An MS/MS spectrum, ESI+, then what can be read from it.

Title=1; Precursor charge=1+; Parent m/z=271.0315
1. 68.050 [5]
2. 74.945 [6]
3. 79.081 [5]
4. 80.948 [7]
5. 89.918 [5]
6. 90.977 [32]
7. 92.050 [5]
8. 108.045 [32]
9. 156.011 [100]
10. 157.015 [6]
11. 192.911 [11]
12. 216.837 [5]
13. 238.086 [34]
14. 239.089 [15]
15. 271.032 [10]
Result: [M+H]+ of C9H10N4O2S2, probably sulfamethizole, Cc1nnc(NS(=O)(=O)c2ccc(N)cc2)s1. Class: Benzene and substituted derivatives. It comes off at 2.6 min.
Possible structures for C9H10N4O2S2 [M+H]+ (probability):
  71% sulfamethizole, Cc1nnc(NS(=O)(=O)c2ccc(N)cc2)s1
  5% Cc1nsc(NS(=O)(=O)c2ccc(N)cc2)n1
  24% something else
Peak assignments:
  68.050 = C4H6N+
  92.050 = C6H6N+ (*c1ccc(N)cc1)
  108.045 = C6H6NO+ (C3H5N3OS2 lost)
  156.011 = C6H6NO2S+ (*S(=O)(=O)c1ccc(N)cc1)
  271.032 = C9H11N4O2S2+ (precursor)

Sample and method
Acquired on: Q Exactive
Run type: pooled QC
Study: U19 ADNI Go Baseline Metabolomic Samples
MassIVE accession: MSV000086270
